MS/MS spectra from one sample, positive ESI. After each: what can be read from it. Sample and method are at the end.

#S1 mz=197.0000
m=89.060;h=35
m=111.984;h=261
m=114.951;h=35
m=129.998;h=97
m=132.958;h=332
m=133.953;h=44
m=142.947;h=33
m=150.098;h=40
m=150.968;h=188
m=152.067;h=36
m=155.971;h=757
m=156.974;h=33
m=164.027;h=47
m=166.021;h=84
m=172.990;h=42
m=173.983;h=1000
Likely inorganic or metal-containing ion. Retention 1.8 min.

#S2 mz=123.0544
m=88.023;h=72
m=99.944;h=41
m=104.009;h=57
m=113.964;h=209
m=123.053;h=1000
Likely inorganic or metal-containing ion. Retention 1.8 min.

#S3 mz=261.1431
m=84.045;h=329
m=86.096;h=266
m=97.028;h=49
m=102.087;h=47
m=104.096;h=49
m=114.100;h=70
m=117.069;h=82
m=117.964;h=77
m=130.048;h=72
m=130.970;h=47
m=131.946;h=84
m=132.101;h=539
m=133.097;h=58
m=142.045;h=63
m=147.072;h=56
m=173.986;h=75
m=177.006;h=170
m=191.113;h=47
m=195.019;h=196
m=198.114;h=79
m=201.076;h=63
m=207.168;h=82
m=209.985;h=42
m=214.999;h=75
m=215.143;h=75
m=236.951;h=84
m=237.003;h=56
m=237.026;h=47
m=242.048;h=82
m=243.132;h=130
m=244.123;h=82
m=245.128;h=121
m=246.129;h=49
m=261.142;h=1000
Tentatively gamma-Glutamylleucine, CC(C)CC(NC(=O)CCC(N)C(=O)O)C(=O)O or a related isomer (C11H20N2O5, [M+H]+). Retention 1.8 min.

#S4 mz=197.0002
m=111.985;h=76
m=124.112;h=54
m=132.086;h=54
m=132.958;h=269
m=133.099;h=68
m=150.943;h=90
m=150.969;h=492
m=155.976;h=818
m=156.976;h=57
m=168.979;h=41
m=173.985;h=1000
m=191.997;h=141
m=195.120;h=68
Likely inorganic or metal-containing ion. Retention 1.9 min.

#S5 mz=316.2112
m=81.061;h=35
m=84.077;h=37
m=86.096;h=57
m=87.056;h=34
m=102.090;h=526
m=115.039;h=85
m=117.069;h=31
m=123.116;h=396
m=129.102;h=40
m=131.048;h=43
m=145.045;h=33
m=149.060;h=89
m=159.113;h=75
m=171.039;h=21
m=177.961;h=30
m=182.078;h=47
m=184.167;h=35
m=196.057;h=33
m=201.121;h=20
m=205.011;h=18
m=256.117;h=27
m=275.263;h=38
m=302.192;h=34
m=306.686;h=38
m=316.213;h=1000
Small ions: 129.102 C6H13N2O+, 123.116 C9H15+, 115.039 C5H7O3+, 86.096 C5H12N+. No formula scored well. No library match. Retention 1.9 min.

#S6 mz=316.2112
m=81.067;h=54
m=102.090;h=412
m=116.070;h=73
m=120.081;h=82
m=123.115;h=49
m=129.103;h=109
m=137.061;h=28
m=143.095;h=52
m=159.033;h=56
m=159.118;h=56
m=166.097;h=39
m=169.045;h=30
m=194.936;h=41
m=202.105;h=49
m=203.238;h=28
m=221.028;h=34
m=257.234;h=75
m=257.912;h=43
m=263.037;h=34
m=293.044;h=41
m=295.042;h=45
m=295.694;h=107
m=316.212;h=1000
Tentative composition C16H30NO5+. A better scan would help confirm this. Retention 1.9 min.

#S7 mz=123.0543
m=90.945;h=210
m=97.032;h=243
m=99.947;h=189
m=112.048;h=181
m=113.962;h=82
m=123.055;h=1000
Likely inorganic or metal-containing ion. A better scan would help confirm this. Retention 2.0 min.

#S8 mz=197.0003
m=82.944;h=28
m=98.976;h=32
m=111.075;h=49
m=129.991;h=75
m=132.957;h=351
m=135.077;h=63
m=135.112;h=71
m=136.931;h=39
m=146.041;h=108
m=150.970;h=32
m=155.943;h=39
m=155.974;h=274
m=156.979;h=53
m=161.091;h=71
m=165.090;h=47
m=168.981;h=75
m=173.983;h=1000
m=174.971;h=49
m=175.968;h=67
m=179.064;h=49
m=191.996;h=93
Likely inorganic or metal-containing ion. Retention 2.0 min.

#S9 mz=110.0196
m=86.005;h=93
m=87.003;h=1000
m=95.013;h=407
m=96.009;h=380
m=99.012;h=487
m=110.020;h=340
Likely magnesium adduct ion: MgC2H7O2Na+. A better scan would help confirm this. Retention 2.0 min.

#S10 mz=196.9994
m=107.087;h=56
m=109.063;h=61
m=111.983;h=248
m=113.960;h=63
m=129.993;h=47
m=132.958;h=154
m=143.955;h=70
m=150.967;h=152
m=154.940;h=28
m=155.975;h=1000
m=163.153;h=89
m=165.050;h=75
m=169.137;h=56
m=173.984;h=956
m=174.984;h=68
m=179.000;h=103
Likely inorganic or metal-containing ion. Retention 2.1 min.

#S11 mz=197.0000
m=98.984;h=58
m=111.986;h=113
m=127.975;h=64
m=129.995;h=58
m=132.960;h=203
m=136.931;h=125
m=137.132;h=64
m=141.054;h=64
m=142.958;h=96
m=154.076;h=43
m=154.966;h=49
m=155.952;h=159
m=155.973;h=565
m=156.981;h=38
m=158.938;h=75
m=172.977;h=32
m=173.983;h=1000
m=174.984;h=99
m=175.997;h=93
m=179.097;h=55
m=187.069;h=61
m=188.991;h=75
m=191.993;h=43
Likely inorganic or metal-containing ion. Retention 2.1 min.

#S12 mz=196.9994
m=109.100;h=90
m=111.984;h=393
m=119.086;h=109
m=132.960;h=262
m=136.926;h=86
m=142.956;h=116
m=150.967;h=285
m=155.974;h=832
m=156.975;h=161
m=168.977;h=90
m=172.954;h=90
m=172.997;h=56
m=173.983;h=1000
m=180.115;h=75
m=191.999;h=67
Likely inorganic or metal-containing ion. Retention 2.1 min.

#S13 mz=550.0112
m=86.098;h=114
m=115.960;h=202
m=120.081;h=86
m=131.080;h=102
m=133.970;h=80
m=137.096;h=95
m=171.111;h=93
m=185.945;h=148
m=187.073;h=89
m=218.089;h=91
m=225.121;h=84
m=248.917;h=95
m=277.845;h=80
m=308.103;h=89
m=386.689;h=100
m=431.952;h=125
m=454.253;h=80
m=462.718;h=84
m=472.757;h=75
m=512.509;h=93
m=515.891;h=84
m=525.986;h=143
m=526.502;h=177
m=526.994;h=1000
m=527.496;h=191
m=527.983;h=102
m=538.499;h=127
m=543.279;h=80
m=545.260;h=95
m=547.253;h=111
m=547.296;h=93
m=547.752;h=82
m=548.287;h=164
Small ions: 137.096 C9H13O+, 120.081 C8H10N+. No formula scored well. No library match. Retention 2.1 min.

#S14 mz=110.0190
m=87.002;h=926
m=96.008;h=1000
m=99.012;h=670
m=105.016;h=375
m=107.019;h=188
Likely magnesium adduct ion: MgC2H7O2Na+. A better scan would help confirm this. Retention 2.1 min.

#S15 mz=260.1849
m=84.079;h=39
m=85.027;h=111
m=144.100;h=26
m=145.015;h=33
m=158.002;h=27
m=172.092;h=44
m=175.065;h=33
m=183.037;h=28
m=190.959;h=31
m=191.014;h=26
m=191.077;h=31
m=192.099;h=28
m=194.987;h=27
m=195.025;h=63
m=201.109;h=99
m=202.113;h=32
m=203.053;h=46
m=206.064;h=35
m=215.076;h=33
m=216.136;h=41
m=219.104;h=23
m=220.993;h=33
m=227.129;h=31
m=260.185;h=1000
Tentative composition C13H26NO4+. Retention 2.1 min.

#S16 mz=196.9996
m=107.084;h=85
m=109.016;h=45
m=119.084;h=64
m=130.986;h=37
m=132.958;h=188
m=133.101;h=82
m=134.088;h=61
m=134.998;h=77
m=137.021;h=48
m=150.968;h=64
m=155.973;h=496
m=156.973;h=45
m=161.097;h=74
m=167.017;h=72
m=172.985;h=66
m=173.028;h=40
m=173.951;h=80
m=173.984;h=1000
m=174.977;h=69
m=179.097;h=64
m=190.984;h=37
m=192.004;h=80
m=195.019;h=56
Likely inorganic or metal-containing ion. Retention 2.1 min.

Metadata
Sample origin: Mus musculus
Acquired on: Bruker impact HD (Q-TOF)
Study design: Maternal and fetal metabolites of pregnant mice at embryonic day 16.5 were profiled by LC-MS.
Time: embryonic day 16.5
Title: Maternal and fetal metabolites GF/SPF E16.5 (mouse)
